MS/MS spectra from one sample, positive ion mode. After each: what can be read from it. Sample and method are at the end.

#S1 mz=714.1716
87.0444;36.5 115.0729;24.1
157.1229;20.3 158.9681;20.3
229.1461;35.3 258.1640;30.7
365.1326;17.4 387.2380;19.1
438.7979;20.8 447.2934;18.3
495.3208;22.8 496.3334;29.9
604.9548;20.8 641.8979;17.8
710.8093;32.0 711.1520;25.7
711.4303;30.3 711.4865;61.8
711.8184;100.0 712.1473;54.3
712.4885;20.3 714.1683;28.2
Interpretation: Low-mass fragments fit 157.1229 C9H17O2+, 87.0444 C4H7O2+. No confident formula. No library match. Retention 10.7 min.

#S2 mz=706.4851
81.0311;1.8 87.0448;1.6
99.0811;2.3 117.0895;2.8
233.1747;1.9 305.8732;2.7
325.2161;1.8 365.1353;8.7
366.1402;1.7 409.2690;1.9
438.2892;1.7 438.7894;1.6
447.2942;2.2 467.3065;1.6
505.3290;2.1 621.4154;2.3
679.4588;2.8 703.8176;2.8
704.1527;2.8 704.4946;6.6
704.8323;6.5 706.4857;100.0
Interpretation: Low-mass fragments fit 99.0811 C6H11O+, 87.0448 C4H7O2+. No confident formula. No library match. Retention 10.5 min.

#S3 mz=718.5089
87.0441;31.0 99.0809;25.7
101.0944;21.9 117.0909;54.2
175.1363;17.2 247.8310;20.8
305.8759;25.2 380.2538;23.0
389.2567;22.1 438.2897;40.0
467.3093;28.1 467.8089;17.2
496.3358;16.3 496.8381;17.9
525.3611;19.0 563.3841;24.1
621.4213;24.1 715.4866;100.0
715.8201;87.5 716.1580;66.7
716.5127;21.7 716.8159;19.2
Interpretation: Low-mass fragments fit 99.0809 C6H11O+, 87.0441 C4H7O2+. No confident formula. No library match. Retention 10.8 min.

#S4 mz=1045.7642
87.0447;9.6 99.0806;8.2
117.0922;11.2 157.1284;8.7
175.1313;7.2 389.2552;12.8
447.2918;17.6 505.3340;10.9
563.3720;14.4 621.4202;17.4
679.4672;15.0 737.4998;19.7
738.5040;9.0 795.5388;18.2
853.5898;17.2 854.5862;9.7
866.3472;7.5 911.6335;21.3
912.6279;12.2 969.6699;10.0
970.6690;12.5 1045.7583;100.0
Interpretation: Low-mass fragments fit 99.0806 C6H11O+, 87.0447 C4H7O2+. No confident formula. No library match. Retention 10.6 min.

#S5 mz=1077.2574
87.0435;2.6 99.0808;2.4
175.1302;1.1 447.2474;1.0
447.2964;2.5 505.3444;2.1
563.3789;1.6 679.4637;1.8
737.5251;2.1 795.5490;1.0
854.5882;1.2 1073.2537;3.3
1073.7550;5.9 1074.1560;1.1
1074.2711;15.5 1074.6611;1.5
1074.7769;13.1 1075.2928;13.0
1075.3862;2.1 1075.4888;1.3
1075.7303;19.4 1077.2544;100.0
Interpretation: Low-mass fragments fit 99.0808 C6H11O+, 87.0435 C4H7O2+. No confident formula. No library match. Retention 10.8 min.

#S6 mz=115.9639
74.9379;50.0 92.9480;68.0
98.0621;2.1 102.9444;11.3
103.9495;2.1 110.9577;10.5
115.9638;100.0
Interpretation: Reads as inorganic or metal-containing ion. Retention 11.1 min.

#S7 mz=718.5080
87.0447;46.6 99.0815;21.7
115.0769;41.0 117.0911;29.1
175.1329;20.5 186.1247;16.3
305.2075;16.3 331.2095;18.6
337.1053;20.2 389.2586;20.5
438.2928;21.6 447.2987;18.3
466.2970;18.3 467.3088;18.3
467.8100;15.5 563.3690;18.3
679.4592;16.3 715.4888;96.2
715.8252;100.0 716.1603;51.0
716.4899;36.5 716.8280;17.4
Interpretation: Low-mass fragments fit 117.0911 C6H13O2+, 87.0447 C4H7O2+. No confident formula. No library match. Retention 10.7 min.

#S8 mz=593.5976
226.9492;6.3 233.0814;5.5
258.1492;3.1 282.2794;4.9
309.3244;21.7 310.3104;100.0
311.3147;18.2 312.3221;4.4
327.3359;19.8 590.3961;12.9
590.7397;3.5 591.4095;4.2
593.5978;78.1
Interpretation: [M+H]+ of C38H76N2O2; a weak lead is CCCCCCCCCCCCCCCCCC(=O)NCCNC(=O)CCCCCCCCCCCCCCCCC or something close to it. This scan alone may not settle the call. Retention 10.9 min.
Possible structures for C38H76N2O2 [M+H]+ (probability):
CCCCCCCCCCCCCCCCCC(=O)NCCNC(=O)CCCCCCCCCCCCCCCCC 62%
CC(C)CCCCCCCCCCCCCCC(=O)NCCNC(=O)CCCCCCCCCCCCCCC(C)C 4%
other 34%
Peaks:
282.2794: C18H36NO+
309.3244: C20H41N2+
310.3104: C20H40NO+
327.3359: C20H43N2O+
593.5978: C38H77N2O2+ (precursor)

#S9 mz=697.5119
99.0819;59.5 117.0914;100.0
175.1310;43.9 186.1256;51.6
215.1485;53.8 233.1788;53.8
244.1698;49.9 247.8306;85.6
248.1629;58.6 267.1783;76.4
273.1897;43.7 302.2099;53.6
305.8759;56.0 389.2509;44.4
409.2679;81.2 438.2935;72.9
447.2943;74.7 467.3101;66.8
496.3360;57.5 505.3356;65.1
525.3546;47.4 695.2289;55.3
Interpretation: Low-mass fragments fit 117.0914 C6H13O2+. No confident formula. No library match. Retention 10.6 min.

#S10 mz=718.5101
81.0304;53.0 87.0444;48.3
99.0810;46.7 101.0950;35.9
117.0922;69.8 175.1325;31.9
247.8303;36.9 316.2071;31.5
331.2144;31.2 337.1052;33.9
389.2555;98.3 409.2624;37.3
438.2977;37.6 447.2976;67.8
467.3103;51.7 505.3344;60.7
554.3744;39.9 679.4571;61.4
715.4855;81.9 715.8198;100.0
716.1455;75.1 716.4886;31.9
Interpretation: Low-mass fragments fit 99.0810 C6H11O+, 87.0444 C4H7O2+. No confident formula. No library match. Retention 10.8 min.

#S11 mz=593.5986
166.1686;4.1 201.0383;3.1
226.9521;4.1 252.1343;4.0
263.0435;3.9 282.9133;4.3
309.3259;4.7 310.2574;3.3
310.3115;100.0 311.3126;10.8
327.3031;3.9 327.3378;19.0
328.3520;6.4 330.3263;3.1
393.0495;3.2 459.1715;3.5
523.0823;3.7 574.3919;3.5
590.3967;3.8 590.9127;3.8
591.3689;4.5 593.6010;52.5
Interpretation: [M+H]+ of C38H76N2O2; a weak lead is CCCCCCCCCCCCCCCCCC(=O)NCCNC(=O)CCCCCCCCCCCCCCCCC or something close to it. Retention 10.9 min.
Possible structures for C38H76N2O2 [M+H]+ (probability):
CCCCCCCCCCCCCCCCCC(=O)NCCNC(=O)CCCCCCCCCCCCCCCCC 68%
CC(C)CCCCCCCCCCCCCCC(=O)NCCNC(=O)CCCCCCCCCCCCCCC(C)C 4%
other 28%
Peaks:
309.3259: C20H41N2+
310.3115: C20H40NO+
327.3378: C20H43N2O+
593.6010: C38H77N2O2+ (precursor)

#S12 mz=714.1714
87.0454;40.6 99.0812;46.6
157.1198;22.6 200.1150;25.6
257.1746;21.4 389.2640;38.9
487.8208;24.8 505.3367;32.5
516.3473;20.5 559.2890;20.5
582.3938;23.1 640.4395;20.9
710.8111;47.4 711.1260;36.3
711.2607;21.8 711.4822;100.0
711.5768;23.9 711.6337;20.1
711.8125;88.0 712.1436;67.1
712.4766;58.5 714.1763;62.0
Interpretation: Low-mass fragments fit 99.0812 C6H11O+. No confident formula. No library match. Retention 10.7 min.

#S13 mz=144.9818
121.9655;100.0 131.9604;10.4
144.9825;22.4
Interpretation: Reads as inorganic or metal-containing ion. Retention 11.0 min.

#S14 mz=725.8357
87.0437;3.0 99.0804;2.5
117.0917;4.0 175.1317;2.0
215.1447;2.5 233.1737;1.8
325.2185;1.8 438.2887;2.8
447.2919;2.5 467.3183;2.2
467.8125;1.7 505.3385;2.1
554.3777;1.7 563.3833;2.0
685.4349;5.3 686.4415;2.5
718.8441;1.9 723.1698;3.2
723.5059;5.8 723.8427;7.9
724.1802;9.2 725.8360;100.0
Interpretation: Low-mass fragments fit 117.0917 C6H13O2+, 99.0804 C6H11O+, 87.0437 C4H7O2+. No confident formula. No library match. Retention 10.8 min.

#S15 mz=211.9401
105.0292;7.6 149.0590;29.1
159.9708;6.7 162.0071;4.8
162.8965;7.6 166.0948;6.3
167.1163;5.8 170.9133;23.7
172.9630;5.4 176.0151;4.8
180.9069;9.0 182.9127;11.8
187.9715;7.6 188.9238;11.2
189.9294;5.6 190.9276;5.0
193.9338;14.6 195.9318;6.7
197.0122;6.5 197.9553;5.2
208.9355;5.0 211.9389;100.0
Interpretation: Reads as inorganic or metal-containing ion. Retention 11.1 min.

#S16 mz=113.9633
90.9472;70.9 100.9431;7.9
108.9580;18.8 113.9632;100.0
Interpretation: Reads as inorganic or metal-containing ion. Retention 11.1 min.

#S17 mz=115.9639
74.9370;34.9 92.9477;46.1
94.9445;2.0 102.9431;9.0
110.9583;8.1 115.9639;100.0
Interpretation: Reads as inorganic or metal-containing ion. Retention 11.1 min.

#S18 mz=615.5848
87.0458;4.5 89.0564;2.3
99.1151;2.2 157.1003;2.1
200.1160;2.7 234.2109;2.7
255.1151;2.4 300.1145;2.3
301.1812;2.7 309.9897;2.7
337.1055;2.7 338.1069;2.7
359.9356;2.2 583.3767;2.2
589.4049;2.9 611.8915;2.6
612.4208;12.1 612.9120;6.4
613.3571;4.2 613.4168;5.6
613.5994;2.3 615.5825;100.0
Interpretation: Low-mass fragments fit 157.1003 C12H13+. No confident formula. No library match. Retention 10.8 min.

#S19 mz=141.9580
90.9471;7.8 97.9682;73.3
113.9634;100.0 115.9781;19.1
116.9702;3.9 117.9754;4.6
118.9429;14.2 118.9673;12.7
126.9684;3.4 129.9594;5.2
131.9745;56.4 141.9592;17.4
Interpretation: Reads as inorganic or metal-containing ion. Retention 11.1 min.

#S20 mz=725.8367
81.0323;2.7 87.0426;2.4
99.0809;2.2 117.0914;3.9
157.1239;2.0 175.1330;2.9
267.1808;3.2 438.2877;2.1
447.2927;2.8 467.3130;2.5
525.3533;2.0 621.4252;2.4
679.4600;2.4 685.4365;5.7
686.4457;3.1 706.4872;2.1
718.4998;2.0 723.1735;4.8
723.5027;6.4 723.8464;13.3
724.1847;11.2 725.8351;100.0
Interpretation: Low-mass fragments fit 117.0914 C6H13O2+, 99.0809 C6H11O+. No confident formula. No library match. Retention 10.8 min.

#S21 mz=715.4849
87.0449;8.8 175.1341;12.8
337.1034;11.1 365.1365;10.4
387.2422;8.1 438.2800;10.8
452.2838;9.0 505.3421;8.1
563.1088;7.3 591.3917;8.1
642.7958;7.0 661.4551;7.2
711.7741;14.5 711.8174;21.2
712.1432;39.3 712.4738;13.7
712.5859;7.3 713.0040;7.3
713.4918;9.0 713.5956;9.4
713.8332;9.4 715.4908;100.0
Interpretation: Losses from the precursor: 3 H2O to 661.4551. Low-mass fragments fit 87.0449 C4H7O2+. No confident formula. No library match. Retention 10.6 min.

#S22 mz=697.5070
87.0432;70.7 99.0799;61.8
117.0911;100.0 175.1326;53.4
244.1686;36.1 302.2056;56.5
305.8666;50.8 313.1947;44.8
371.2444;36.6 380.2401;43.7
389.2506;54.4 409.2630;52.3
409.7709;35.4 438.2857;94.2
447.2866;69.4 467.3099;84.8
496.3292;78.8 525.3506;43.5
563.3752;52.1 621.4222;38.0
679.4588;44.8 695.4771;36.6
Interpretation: Low-mass fragments fit 117.0911 C6H13O2+, 87.0432 C4H7O2+. No confident formula. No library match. Retention 10.5 min.

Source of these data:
Sample origin: Homo sapiens
Mass spectrometer: maXis
Preparation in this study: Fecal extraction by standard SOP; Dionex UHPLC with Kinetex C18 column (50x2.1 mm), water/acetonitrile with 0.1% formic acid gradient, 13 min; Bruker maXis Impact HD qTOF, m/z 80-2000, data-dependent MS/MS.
Material: feces
Project: Danone fermentation study
Keywords: fecal, fermentation, fermented foods
Accession: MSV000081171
